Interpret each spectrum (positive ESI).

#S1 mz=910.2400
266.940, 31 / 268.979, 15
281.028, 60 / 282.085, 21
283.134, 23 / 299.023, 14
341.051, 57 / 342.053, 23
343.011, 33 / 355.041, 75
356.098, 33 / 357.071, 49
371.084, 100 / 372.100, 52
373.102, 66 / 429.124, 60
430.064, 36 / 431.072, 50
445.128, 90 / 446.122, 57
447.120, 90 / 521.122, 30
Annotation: Likely siloxane background ion. This scan alone may not settle the call. Confidence 0.93. Observed at 20.9 min.

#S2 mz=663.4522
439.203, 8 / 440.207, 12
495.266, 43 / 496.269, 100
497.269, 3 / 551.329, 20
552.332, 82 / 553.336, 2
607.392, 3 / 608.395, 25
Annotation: [M+H]+ of C42H63O4P, probably Tris(2,4-di-tert-butylphenyl)phosphate, CC(C)(C)c1ccc(OP(=O)(Oc2ccc(C(C)(C)C)cc2C(C)(C)C)Oc2ccc(C(C)(C)C)cc2C(C)(C)C)c(C(C)(C)C)c1. Observed at 21.0 min.

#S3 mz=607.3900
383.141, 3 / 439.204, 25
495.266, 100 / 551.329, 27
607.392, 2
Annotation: C38H56O4P+; most likely C38H55O4P as [M+H]+. No structure assigned. Likely class: Organic phosphoric acids and derivatives. Confidence 0.88. Observed at 21.1 min.
Structure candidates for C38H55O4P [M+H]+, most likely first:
CC(C)(C)c1ccc(OP(=O)(Oc2ccc(C(C)(C)C)cc2C(C)(C)C)Oc2ccc(C(C)(C)C)cc2C(C)(C)C)cc1 (in silico) (16%)
(2-tert-butylphenyl) bis(2,4-ditert-butylphenyl) phosphate, CC(C)(C)c1ccc(OP(=O)(Oc2ccccc2C(C)(C)C)Oc2ccc(C(C)(C)C)cc2C(C)(C)C)c(C(C)(C)C)c1 (4%)
none of these (80%)
Fragment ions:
439.204 = C26H32O4P+
495.266 = C30H40O4P+
551.329 = C34H48O4P+ (C4H8 lost)
607.392 = C38H56O4P+ (precursor)

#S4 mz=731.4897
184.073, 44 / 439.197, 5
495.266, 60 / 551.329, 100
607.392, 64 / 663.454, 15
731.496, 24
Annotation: Not annotated. Observed at 21.1 min.

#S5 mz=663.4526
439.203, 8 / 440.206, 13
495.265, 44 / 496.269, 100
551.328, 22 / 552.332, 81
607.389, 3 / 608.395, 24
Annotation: [M+H]+ of C42H63O4P, probably Tris(2,4-di-tert-butylphenyl)phosphate, CC(C)(C)c1ccc(OP(=O)(Oc2ccc(C(C)(C)C)cc2C(C)(C)C)Oc2ccc(C(C)(C)C)cc2C(C)(C)C)c(C(C)(C)C)c1. Observed at 21.2 min.

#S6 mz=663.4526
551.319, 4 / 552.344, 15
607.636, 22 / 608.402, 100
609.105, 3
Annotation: Ion formula C42H64O4P+; adduct and structure open. This scan alone may not settle the call. Observed at 21.2 min.

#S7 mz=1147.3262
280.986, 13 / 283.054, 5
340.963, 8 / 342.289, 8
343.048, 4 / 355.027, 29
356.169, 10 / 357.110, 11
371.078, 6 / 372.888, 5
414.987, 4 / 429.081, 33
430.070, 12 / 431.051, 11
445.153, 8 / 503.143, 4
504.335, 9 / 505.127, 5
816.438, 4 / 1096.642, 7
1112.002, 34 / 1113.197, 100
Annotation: Ion formula probably C54H60NaO26+. Much of the strong signal is not assigned to this ion. Observed at 21.4 min.

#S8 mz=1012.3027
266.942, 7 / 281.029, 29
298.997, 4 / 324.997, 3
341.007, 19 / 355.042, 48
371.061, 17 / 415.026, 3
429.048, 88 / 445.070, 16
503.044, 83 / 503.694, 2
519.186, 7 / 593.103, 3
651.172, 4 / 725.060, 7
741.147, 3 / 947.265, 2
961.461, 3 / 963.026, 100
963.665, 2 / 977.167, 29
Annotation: Likely siloxane background ion. This scan alone may not settle the call. Confidence 0.93. Observed at 21.5 min.

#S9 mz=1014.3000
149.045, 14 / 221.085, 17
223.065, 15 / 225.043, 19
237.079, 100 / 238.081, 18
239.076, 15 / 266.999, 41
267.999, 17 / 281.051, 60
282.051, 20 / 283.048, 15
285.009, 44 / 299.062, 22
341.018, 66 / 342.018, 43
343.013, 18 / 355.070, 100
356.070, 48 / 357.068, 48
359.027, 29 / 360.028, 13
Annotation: Small ions: 149.045 C5H9O5+. Observed at 21.5 min.

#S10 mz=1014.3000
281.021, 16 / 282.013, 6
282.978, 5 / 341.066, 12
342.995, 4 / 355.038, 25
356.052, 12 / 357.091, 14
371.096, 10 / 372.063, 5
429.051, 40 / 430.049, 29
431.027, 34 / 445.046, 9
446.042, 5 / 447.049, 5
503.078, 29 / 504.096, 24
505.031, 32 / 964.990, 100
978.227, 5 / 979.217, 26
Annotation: Likely siloxane background ion. This scan alone may not settle the call. Confidence 0.93. Observed at 21.5 min.

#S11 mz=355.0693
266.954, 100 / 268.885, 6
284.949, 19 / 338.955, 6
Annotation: Likely siloxane background ion. This scan alone may not settle the call. Confidence 0.93. Observed at 21.5 min.

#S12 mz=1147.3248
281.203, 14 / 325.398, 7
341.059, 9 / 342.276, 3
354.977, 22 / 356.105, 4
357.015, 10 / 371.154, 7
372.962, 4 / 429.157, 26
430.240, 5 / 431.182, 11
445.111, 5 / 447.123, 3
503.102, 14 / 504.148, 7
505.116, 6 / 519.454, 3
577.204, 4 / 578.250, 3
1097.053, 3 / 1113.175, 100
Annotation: Ion formula probably C54H60NaO26+. Much of the strong signal is not assigned to this ion. Observed at 21.6 min.

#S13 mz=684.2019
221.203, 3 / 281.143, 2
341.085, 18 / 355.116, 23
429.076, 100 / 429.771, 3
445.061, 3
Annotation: Likely siloxane background ion. This scan alone may not settle the call. Confidence 0.93. Observed at 21.6 min.

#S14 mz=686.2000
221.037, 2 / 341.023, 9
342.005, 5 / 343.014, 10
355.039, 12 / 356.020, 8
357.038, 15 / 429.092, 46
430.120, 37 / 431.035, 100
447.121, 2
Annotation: Likely siloxane background ion. This scan alone may not settle the call. Confidence 0.93. Observed at 21.7 min.

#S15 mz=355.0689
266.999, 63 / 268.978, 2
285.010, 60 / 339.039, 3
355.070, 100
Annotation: Likely siloxane background ion. Confidence 0.95. Observed at 21.7 min.

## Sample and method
Mass spectrometer: LTQ Velos ETD
This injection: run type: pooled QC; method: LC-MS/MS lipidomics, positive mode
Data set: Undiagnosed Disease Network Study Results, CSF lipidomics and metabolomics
